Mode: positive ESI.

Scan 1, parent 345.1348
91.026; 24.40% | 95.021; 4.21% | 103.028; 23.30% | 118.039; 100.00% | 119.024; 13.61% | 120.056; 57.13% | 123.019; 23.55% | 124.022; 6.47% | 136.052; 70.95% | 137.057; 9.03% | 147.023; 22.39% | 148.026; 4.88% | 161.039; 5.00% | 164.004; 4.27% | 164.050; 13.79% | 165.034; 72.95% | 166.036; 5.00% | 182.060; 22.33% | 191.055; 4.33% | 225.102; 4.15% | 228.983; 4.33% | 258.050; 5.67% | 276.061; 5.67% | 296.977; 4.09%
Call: By mass alone: 123.019 C5H3N2O2+, 118.039 C6H4N3+. tR 0.7 min.

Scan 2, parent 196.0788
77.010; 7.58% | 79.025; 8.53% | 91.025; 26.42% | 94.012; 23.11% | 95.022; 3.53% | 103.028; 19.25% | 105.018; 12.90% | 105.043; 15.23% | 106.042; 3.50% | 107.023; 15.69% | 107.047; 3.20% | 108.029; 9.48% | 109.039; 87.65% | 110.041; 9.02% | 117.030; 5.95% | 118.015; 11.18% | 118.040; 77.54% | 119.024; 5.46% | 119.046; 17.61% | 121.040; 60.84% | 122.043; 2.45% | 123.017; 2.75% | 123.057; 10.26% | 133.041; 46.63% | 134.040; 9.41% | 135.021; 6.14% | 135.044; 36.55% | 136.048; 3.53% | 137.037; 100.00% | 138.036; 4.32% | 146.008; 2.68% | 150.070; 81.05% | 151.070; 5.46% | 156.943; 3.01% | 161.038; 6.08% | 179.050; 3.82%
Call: Unassigned. tR 0.9 min.

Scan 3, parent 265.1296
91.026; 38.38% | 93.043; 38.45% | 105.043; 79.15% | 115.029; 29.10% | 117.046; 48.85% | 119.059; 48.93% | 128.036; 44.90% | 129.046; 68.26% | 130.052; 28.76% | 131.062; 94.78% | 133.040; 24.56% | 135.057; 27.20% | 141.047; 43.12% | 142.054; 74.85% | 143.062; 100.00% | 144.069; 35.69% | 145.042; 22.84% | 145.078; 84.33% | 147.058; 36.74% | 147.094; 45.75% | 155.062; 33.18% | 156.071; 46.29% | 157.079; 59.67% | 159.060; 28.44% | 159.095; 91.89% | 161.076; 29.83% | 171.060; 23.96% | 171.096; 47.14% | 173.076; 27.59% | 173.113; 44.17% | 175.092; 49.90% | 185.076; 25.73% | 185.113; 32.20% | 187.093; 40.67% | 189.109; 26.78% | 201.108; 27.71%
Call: Tentative composition C12H17N4O3+. Some main peaks are unassigned, so the spectrum may be mixed. tR 2.9 min.

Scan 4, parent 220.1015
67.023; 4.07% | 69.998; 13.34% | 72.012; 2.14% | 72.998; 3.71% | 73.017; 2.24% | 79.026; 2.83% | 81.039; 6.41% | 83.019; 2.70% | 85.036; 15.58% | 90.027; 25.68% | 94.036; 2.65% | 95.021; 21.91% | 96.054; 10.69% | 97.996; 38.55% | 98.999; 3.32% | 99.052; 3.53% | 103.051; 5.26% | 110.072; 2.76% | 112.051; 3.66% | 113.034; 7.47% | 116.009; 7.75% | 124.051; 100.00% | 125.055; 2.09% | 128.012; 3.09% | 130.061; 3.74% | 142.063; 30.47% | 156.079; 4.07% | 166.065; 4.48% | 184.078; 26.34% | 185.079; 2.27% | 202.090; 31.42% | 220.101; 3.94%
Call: Neutral losses: H2O to 202.090. tR 0.6 min.

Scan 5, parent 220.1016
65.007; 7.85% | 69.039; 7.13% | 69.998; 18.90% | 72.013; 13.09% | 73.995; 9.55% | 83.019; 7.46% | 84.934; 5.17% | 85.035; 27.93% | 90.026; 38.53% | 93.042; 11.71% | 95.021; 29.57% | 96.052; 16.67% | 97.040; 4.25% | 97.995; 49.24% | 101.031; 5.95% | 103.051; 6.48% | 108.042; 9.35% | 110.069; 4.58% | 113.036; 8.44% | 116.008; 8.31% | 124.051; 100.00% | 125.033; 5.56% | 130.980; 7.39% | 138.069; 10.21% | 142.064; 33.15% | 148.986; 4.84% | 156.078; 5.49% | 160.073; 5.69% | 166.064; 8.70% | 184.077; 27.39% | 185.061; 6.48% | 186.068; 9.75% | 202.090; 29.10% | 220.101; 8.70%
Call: Neutral losses: H2O to 202.090. tR 0.7 min.

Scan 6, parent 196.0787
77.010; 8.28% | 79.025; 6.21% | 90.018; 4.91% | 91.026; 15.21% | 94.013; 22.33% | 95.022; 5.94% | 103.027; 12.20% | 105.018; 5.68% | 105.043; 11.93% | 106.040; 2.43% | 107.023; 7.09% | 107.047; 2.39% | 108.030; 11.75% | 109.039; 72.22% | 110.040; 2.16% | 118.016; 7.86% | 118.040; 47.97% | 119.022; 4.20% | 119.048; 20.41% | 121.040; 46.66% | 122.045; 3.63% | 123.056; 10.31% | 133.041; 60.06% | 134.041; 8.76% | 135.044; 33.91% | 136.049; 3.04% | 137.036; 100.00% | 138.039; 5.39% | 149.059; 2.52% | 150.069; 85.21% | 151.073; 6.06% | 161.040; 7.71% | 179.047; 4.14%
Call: Unknown. tR 0.8 min.

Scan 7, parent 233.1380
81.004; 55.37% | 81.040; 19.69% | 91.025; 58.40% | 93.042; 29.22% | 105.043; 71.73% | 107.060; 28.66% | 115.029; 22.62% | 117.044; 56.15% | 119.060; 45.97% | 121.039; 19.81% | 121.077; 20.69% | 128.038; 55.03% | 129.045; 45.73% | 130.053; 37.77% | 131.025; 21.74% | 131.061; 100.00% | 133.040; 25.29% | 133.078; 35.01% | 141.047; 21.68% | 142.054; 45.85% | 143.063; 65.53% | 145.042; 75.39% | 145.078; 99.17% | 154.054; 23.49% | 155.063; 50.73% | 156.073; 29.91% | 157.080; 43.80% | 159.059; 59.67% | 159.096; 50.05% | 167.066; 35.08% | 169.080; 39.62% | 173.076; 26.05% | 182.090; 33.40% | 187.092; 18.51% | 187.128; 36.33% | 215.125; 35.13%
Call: By mass alone: 129.045 C8H5N2+, 119.060 C7H7N2+, 117.044 C7H5N2+, 107.060 C6H7N2+. tR 2.4 min.

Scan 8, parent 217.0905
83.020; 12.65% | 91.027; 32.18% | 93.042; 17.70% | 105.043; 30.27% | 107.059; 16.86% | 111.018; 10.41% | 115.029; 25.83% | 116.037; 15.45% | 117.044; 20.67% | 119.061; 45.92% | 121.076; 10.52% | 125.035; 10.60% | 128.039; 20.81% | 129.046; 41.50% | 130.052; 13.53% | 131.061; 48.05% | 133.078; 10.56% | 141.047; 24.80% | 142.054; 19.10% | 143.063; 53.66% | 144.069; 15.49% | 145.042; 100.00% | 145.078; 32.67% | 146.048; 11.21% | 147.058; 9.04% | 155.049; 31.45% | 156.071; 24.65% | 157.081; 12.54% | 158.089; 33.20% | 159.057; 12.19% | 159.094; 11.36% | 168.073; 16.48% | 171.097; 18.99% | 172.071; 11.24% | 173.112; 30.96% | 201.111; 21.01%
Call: By mass alone: 172.071 C6H10N3O3+. tR 2.9 min.

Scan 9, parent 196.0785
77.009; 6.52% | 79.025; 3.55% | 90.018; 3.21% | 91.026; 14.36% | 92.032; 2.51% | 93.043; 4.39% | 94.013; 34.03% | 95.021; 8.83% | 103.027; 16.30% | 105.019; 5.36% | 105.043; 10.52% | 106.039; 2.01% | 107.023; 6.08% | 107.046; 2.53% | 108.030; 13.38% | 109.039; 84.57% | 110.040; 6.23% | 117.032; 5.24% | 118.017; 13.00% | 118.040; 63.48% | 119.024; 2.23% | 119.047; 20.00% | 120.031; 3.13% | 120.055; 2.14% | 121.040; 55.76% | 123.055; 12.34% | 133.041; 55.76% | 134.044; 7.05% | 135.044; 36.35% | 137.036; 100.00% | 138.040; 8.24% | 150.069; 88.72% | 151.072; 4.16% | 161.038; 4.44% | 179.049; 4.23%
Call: Unassigned. tR 0.8 min.

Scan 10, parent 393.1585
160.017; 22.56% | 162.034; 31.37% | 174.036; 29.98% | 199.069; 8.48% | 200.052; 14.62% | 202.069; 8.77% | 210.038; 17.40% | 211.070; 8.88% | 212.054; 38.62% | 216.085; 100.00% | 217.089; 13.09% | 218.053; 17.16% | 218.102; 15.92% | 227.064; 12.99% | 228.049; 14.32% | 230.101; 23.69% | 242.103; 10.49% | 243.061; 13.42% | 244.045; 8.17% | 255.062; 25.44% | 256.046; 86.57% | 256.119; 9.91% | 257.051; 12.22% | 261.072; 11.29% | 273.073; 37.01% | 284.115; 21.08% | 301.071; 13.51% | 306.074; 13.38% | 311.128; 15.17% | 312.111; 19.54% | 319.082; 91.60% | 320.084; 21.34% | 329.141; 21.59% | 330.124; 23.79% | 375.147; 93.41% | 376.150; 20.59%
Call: Neutral losses: H2O to 375.147, CH2O2 + H2O to 329.141. tR 2.8 min.

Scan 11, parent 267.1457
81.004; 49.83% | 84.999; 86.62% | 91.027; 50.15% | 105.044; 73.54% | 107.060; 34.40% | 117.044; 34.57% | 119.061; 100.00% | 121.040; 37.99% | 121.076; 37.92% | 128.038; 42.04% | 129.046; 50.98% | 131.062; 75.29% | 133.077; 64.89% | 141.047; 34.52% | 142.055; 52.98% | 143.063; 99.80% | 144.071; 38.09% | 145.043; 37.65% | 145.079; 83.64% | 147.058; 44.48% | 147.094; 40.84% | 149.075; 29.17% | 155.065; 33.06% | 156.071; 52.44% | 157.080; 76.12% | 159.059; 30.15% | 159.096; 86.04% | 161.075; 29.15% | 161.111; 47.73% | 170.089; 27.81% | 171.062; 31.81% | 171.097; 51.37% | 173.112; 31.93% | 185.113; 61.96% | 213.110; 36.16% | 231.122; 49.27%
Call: By mass alone: 121.076 C7H9N2+, 119.061 C7H7N2+, 117.044 C7H5N2+, 107.060 C6H7N2+. tR 2.3 min.

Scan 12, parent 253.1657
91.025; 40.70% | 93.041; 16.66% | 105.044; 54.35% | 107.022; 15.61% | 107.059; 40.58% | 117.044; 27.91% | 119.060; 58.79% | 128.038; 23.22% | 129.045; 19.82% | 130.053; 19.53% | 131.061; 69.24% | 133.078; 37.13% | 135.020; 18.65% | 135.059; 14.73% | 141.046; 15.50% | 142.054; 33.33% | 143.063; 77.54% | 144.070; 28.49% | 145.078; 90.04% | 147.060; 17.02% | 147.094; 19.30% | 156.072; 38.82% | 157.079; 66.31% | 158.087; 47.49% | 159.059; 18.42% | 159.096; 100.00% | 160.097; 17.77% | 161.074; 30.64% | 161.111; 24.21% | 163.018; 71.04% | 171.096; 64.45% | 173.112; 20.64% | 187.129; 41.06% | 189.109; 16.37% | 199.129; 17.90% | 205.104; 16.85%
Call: By mass alone: 119.060 C7H7N2+, 117.044 C7H5N2+. tR 2.6 min.

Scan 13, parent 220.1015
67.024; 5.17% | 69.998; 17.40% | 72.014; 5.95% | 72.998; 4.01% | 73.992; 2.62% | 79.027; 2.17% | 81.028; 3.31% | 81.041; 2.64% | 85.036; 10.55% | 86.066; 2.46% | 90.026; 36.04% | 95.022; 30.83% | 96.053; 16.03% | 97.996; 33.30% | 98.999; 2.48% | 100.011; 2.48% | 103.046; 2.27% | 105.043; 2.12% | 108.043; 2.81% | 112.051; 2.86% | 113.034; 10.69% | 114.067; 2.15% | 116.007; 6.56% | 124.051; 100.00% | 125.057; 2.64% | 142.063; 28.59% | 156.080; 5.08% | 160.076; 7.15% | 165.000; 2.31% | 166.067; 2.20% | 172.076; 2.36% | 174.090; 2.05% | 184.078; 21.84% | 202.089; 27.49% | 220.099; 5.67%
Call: Unknown. tR 0.7 min.

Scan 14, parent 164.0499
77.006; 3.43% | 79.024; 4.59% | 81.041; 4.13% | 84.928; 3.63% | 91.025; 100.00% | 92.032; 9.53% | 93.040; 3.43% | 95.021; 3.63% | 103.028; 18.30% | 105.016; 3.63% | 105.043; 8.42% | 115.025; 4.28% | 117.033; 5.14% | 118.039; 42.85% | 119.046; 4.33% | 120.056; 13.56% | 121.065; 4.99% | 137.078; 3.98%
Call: No confident match or formula. tR 2.7 min.

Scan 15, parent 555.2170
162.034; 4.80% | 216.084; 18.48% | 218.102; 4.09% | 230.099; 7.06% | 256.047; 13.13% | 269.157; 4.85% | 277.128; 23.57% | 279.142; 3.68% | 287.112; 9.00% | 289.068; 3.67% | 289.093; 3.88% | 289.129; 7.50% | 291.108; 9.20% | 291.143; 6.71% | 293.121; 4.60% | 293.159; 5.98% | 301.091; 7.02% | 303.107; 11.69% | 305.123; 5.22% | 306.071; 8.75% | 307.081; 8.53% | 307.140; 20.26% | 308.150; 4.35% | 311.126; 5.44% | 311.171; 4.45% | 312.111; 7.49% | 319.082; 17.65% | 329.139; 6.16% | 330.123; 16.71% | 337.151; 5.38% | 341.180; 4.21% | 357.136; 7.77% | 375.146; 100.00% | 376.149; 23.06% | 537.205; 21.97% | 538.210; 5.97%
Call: Neutral losses: H2O to 537.205. Candidate ion formulas, none certain: C29H35N2O7S+ 0.43. tR 2.9 min.

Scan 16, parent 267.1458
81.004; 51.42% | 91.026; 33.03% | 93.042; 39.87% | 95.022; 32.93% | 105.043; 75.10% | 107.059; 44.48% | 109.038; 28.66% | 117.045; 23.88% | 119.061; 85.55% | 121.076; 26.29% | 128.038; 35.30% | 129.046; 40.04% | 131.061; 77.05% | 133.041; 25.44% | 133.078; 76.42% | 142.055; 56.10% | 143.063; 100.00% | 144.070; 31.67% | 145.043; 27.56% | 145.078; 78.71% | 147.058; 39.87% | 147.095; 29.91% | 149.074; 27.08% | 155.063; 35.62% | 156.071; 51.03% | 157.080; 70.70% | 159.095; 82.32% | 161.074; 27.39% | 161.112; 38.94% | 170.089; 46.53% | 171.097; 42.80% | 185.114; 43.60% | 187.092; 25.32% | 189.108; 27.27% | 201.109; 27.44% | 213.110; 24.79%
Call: By mass alone: 121.076 C7H9N2+, 119.061 C7H7N2+, 117.045 C7H5N2+. tR 2.3 min.

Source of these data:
Organism or sample type: Heterobasidion occidentale
Acquired on: impact HD
Extract: methanol
Setting: wild collected, mushroom festival, rural
Material: mushroom fruiting body tissue
Title: Mount Pisgah Mushrooms 2019 Samples
MassIVE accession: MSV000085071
